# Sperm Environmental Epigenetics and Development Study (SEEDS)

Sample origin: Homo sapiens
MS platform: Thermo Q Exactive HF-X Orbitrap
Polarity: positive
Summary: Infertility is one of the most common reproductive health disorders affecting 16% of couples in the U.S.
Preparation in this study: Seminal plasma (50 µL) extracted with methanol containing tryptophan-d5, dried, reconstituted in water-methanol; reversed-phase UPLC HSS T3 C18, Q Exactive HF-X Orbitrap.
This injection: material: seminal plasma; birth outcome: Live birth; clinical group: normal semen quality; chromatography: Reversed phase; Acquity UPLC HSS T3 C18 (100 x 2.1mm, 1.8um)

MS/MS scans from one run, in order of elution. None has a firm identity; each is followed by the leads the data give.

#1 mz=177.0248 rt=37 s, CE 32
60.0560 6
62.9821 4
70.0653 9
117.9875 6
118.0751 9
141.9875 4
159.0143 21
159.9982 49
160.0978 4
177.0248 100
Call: Mass differences fit NH3 to 159.9982, H2O to 159.0143.

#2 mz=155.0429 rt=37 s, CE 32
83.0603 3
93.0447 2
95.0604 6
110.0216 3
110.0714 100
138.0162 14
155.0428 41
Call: Composition C4H8N2NaO3+; not identified further. Some main peaks are unassigned, so the spectrum may be mixed.

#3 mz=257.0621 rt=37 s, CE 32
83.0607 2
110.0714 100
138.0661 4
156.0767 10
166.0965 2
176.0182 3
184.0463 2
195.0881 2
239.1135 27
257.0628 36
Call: Unknown.

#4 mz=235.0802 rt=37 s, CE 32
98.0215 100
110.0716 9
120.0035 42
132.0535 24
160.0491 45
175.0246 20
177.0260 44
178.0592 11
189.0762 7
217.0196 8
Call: Mass differences fit C2H5NO2 to 160.0491. Small ions: 110.0716 C5H8N3+. The spectrum may be mixed.

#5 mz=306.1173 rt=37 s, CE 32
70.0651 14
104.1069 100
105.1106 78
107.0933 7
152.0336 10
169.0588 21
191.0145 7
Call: C11H17N5NaO4+; most likely C11H17N5O4 as [M+Na]+. No structure assigned. A better scan would help confirm this. Estimated probability 0.92.
Peak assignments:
70.0651 C4H8N+
104.1069 C5H14NO+
152.0336 C7H6NO3+
169.0588 C5H10N2NaO3+

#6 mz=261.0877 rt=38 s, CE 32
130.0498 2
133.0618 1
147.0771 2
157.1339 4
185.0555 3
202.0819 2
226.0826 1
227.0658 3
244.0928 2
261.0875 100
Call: Likely 4-(2-Hydroxyethyl)-1-piperazineethanesulfonic acid, O=S(=O)(O)CCN1CCN(CCO)CC1 (C8H18N2O4S, [M+Na]+). Likely class: Diazinanes. A better scan would help confirm this. Estimated probability 0.89.
Possible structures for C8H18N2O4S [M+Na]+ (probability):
4-(2-Hydroxyethyl)-1-piperazineethanesulfonic acid, O=S(=O)(O)CCN1CCN(CCO)CC1: 89%
other: 11%
Peak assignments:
130.0498 C5H8NO3+
147.0771 C5H11N2O3+
157.1339 C8H17N2O+
261.0875 C8H18N2NaO4S+ (precursor)

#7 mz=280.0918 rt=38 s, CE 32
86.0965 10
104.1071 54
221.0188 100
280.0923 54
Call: Likely Glycero-3-phosphocholine, C[N+](C)(C)CCOP(=O)([O-])OCC(O)CO (C8H20NO6P, [M+Na]+). Likely class: Glycerophospholipids. Estimated probability 0.80.
Possible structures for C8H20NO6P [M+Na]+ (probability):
Glycero-3-phosphocholine, C[N+](C)(C)CCOP(=O)([O-])OCC(O)CO: 80%
other: 20%
Peak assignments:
86.0965 C5H12N+
104.1071 C5H14NO+ choline
221.0188 C5H11NaO6P+ (loss of C3H9N)
280.0923 C8H20NNaO6P+ (precursor)

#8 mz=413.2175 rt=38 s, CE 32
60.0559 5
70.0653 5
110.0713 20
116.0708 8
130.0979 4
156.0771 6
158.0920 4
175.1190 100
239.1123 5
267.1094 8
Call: Small ions: 156.0771 C6H10N3O2+, 116.0708 C5H10NO2+, 110.0713 C5H8N3+. Possible markers: 110.0713 (histidine immonium).

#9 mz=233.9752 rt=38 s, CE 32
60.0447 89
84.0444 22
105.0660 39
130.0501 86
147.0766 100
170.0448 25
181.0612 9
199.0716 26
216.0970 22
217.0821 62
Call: No annotation.

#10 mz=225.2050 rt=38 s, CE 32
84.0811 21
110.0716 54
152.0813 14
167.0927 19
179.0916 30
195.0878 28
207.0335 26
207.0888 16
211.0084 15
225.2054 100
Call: Composition C10H26N4Na+; not identified further. This ion alone may not settle the call.

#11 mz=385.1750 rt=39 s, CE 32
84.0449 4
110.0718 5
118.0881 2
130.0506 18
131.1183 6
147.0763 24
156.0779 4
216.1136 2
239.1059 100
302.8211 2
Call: Tentative formulas, best first: C15H26N6O4P+, score 0.10. Small ions: 147.0763 C5H11N2O3+, 131.1183 C6H15N2O+, 130.0506 C5H8NO3+.

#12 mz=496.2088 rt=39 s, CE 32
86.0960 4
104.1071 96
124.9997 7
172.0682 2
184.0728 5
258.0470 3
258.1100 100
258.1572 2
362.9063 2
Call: Small ions: 104.1071 C5H14NO+. Possible markers: 104.1071 (choline).

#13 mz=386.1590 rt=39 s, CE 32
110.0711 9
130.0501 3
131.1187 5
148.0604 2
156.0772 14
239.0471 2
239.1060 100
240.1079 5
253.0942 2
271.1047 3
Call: Tentative formulas, best first: C15H25N5O5P+, score 0.18. Small ions: 156.0772 C6H10N3O2+, 110.0711 C5H8N3+.

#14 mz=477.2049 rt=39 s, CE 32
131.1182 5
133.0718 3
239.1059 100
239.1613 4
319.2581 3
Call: Likely 4-(2-Hydroxyethyl)-1-piperazineethanesulfonic acid, O=S(=O)(O)CCN1CCN(CCO)CC1 (C8H18N2O4S, [2M+H]+). Likely class: Diazinanes. This ion alone may not settle the call. Estimated probability 0.87.
Peak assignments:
131.1182 C6H15N2O+

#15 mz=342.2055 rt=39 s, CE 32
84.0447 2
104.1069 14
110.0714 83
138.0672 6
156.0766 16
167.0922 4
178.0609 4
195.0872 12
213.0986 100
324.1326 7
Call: Small ions: 110.0714 C5H8N3+, 104.1069 C5H14NO+. Possible markers: 110.0714 (histidine immonium).
